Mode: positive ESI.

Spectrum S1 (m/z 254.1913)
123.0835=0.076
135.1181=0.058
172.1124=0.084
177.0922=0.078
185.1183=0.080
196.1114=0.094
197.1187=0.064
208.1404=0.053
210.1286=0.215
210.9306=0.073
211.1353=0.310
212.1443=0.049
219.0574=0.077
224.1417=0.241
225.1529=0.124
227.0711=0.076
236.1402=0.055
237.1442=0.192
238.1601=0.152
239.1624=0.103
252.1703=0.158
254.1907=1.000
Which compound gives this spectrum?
Ion formula probably C18H24N+. (p = 0.66). Eluted at 257 s.
Annotated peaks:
135.1181 = C10H15+
172.1124 = C12H14N+ (loss of C6H10)
196.1114 = C14H14N+ (loss of C4H10)
210.1286 = C15H16N+ (loss of C3H8)
212.1443 = C15H18N+ (loss of C3H6)
224.1417 = C16H18N+ (loss of C2H6)
238.1601 = C17H20N+ (loss of CH4)
254.1907 = precursor

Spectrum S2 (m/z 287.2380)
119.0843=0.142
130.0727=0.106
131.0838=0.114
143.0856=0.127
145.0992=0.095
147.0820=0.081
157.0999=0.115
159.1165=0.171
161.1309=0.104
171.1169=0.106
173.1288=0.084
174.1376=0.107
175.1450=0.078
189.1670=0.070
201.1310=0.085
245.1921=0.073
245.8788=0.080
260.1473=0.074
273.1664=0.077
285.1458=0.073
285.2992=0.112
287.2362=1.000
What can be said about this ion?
Ion formula probably C20H31O+. Eluted at 642 s.

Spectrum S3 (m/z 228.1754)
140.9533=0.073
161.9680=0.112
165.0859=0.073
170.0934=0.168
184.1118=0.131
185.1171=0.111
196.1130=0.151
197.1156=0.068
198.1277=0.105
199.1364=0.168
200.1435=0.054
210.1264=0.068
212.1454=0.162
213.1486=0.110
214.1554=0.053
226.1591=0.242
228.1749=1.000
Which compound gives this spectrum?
Ion formula probably C16H22N+. Eluted at 237 s.

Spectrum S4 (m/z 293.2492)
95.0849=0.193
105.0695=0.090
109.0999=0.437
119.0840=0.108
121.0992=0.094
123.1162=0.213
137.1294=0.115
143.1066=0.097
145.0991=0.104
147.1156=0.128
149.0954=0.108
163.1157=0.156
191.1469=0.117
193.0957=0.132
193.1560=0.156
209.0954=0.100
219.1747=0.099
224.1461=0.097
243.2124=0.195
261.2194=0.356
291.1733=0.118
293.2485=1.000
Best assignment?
Ion formula probably C19H33O2+. (p = 0.86). Eluted at 629 s.
Annotated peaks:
95.0849 = C7H11+
105.0695 = C8H9+
109.0999 = C8H13+
119.0840 = C9H11+
123.1162 = C9H15+
143.1066 = C8H15O2+
147.1156 = C11H15+
149.0954 = C10H13O+
219.1747 = C15H23O+ (loss of C4H10O)
243.2124 = C18H27+ (loss of CH6O2)
261.2194 = C18H29O+ (loss of CH4O)
293.2485 = precursor

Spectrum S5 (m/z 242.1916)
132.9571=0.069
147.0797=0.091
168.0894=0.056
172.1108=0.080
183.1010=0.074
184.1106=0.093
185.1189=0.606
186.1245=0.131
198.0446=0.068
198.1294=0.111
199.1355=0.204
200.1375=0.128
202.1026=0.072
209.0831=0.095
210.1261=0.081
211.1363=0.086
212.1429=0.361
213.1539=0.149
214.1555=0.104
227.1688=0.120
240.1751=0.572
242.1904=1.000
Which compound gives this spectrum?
Ion formula probably C17H24N+. Eluted at 255 s.

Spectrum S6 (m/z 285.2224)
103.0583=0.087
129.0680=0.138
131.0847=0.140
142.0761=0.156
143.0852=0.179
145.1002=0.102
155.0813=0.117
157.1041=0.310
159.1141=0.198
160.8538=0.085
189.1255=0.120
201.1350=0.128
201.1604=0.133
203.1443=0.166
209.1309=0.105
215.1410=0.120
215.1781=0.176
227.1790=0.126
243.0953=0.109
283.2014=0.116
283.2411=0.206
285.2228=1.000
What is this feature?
Ion formula probably C20H29O+. Eluted at 609 s.

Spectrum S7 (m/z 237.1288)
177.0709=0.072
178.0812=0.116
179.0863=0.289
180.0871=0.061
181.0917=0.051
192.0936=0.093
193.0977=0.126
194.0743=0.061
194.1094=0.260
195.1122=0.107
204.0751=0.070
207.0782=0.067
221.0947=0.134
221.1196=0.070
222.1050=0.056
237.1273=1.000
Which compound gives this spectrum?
Ion formula probably C17H17O+. (p = 0.61). Eluted at 529 s.
Annotated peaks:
177.0709 = C14H9+ (loss of C3H8O)
179.0863 = C14H11+ (loss of C3H6O)
207.0782 = C15H11O+ (loss of C2H6)
221.0947 = C16H13O+ (loss of CH4)
237.1273 = precursor

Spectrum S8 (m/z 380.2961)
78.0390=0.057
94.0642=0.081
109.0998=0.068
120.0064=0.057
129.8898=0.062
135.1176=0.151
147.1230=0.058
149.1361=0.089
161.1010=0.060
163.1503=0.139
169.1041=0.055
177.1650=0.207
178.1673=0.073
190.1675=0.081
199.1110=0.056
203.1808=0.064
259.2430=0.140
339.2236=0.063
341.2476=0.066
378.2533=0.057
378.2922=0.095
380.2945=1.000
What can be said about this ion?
Ion formula probably C26H38NO+. Eluted at 633 s.

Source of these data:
Source: Cyanobacteria
Acquired on: maXis
Preparation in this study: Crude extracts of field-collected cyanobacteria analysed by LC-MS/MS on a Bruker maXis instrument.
Method: maXis LC-MS/MS
Material: field-collected marine cyanobacteria crude extract
Study: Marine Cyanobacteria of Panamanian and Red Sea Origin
Tags: cyanobacteria
MassIVE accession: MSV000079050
